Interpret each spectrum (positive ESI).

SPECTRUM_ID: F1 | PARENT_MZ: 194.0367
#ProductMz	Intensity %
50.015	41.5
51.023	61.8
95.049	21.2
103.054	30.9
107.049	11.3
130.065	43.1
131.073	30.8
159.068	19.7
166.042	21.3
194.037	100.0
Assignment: Losses from the precursor: CO to 166.042. Ranked ion formulas (unconfirmed): C10H9ClNO+ (score 0.89, explains 90%). If C10H9ClNO+: fragments: 166.042 C9H9ClN+, 130.065 C9H8N+, 107.049 C7H7O+, 103.054 C8H7+, 95.049 C6H7O+, 51.023 C4H3+. Eluted at 5.5 min.

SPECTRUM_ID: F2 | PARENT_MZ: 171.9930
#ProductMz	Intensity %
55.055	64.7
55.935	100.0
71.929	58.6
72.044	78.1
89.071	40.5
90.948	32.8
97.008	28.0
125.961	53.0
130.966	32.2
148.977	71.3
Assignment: Likely inorganic or metal-containing ion. Eluted at 5.5 min.

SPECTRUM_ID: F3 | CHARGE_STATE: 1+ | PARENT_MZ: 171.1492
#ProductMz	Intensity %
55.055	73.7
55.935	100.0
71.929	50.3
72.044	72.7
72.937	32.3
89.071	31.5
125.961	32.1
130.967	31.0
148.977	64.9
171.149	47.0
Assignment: Composition C9H19N2O+; not identified further. A better scan would help confirm this. Some main peaks are unassigned, so the spectrum may be mixed. Eluted at 5.6 min.

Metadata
Organism or sample type: Homo sapiens
Acquired on: Q Exactive
Clinical group: first episode psychosis
Material: plasma
Title: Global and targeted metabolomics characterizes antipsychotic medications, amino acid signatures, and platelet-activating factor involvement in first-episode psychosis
